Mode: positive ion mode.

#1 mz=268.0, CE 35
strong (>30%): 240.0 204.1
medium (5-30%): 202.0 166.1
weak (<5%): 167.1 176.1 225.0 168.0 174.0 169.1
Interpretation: Reads as inorganic or metal-containing ion. This scan alone may not settle the call. Retention 0.7 min.

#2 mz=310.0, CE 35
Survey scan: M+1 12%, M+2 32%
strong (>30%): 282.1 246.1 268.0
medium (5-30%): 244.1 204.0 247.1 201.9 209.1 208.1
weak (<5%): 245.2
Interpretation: Reads as inorganic or metal-containing ion. This scan alone may not settle the call. Retention 1.0 min.

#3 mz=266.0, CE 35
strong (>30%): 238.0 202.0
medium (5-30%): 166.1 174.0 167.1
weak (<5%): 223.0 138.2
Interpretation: Reads as inorganic or metal-containing ion. This scan alone may not settle the call. Retention 1.0 min.

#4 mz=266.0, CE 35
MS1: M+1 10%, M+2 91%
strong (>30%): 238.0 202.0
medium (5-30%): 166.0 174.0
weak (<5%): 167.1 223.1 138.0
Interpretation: Reads as inorganic or metal-containing ion. Retention 0.8 min.

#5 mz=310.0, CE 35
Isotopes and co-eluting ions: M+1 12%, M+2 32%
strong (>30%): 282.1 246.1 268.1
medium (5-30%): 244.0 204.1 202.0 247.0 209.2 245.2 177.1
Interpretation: Reads as inorganic or metal-containing ion. This scan alone may not settle the call. Retention 0.8 min.

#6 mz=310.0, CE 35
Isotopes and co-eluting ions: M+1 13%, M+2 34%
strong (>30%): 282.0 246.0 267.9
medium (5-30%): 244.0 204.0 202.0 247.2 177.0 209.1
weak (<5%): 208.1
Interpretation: Reads as inorganic or metal-containing ion. This scan alone may not settle the call. Retention 0.9 min.

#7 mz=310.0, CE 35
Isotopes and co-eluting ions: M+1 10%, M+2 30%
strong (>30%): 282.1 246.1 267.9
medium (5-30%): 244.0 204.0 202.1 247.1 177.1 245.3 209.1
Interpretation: Reads as inorganic or metal-containing ion. This scan alone may not settle the call. Retention 0.8 min.

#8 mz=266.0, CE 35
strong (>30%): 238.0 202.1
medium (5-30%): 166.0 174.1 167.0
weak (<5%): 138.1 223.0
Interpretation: Reads as inorganic or metal-containing ion. This scan alone may not settle the call. Retention 0.8 min.

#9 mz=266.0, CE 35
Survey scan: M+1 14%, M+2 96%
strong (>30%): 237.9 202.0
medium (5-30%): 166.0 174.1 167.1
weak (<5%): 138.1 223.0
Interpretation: Reads as inorganic or metal-containing ion. This scan alone may not settle the call. Retention 0.9 min.

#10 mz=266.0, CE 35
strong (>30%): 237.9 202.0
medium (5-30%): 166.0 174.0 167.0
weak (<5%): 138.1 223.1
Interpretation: Reads as inorganic or metal-containing ion. This scan alone may not settle the call. Retention 0.8 min.

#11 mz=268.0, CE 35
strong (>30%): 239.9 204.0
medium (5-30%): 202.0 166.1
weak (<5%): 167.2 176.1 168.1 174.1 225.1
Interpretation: Reads as inorganic or metal-containing ion. This scan alone may not settle the call. Retention 1.0 min.

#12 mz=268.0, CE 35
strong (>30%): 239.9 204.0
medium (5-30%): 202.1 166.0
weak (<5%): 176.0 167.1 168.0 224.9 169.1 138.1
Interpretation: Reads as inorganic or metal-containing ion. This scan alone may not settle the call. Retention 0.9 min.

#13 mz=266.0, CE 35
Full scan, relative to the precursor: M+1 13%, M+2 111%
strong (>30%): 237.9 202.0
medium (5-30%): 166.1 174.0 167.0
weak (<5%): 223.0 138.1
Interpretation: Reads as inorganic or metal-containing ion. Retention 1.0 min.

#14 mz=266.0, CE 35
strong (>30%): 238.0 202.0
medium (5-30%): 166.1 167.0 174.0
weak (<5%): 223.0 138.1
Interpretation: Reads as inorganic or metal-containing ion. This scan alone may not settle the call. Retention 0.9 min.

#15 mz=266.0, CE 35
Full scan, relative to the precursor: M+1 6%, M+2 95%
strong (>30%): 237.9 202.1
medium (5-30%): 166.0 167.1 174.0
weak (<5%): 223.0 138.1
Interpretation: Reads as inorganic or metal-containing ion. This scan alone may not settle the call. Retention 1.0 min.

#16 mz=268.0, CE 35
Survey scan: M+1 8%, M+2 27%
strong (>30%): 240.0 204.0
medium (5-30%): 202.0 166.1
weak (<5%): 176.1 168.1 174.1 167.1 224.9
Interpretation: Reads as inorganic or metal-containing ion. This scan alone may not settle the call. Retention 0.8 min.

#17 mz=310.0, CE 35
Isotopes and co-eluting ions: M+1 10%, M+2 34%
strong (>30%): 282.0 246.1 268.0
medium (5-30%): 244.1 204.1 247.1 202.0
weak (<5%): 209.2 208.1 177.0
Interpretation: Reads as inorganic or metal-containing ion. This scan alone may not settle the call. Retention 0.8 min.

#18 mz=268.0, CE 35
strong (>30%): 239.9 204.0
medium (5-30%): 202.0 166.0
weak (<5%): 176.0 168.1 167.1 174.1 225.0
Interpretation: Reads as inorganic or metal-containing ion. Retention 1.0 min.

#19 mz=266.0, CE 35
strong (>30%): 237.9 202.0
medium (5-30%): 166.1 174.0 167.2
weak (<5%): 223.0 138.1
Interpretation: Reads as inorganic or metal-containing ion. Retention 1.0 min.

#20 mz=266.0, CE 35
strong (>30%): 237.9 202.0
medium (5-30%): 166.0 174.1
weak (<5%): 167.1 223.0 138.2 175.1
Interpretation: Reads as inorganic or metal-containing ion. Retention 0.9 min.

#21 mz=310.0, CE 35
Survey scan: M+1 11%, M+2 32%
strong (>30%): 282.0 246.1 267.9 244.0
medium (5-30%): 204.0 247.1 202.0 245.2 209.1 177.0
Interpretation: Reads as inorganic or metal-containing ion. This scan alone may not settle the call. Retention 1.0 min.

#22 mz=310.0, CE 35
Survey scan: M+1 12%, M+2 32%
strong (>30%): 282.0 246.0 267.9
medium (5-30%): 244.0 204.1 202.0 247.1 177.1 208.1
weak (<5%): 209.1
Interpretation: Reads as inorganic or metal-containing ion. This scan alone may not settle the call. Retention 1.1 min.

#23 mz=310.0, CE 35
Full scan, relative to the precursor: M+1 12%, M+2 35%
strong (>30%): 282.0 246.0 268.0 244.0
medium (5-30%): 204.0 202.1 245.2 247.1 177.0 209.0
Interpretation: Reads as inorganic or metal-containing ion. This scan alone may not settle the call. Retention 1.0 min.

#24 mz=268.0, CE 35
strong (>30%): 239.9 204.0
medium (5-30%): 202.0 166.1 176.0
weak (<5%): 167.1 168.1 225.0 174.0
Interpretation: Reads as inorganic or metal-containing ion. This scan alone may not settle the call. Retention 1.0 min.

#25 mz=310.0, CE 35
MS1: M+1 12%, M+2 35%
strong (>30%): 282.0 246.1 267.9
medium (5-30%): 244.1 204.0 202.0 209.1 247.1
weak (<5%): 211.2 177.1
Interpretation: Reads as inorganic or metal-containing ion. This scan alone may not settle the call. Retention 0.7 min.

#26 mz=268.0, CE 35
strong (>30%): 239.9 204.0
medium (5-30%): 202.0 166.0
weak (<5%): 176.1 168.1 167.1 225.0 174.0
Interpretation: Reads as inorganic or metal-containing ion. This scan alone may not settle the call. Retention 0.9 min.

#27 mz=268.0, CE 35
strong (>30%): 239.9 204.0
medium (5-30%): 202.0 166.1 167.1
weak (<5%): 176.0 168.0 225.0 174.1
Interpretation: Reads as inorganic or metal-containing ion. This scan alone may not settle the call. Retention 0.9 min.

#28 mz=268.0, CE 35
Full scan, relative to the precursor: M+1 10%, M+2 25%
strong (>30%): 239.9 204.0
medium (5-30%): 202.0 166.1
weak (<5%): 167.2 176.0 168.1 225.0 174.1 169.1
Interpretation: Reads as inorganic or metal-containing ion. This scan alone may not settle the call. Retention 0.8 min.

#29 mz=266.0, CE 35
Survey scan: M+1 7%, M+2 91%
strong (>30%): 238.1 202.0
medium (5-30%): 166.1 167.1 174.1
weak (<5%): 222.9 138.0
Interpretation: Reads as inorganic or metal-containing ion. This scan alone may not settle the call. Retention 0.9 min.

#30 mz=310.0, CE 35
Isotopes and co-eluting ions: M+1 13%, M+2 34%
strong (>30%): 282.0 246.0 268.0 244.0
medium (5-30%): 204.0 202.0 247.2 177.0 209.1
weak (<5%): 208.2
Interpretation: Reads as inorganic or metal-containing ion. This scan alone may not settle the call. Retention 0.9 min.

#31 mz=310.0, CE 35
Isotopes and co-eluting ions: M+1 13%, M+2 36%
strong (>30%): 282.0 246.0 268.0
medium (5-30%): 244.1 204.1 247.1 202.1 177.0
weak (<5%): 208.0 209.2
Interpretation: Reads as inorganic or metal-containing ion. This scan alone may not settle the call. Retention 0.8 min.

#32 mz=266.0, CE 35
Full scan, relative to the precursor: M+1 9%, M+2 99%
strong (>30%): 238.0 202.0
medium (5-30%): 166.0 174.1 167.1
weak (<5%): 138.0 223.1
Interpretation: Reads as inorganic or metal-containing ion. This scan alone may not settle the call. Retention 0.8 min.

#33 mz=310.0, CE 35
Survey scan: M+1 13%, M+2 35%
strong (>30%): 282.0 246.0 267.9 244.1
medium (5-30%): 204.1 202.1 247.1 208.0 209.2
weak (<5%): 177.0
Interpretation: Reads as inorganic or metal-containing ion. This scan alone may not settle the call. Retention 0.9 min.

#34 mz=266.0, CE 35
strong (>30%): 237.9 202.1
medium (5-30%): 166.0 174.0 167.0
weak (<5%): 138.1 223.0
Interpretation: Reads as inorganic or metal-containing ion. This scan alone may not settle the call. Retention 1.1 min.

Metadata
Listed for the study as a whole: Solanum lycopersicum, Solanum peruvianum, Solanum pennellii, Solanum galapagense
Acquired on: LTQ-FT (Thermo Fisher Scientific)
Sample: tissue: fruit; cultivar: LA1589; organism: Solanum pimpinellifolium
Dataset: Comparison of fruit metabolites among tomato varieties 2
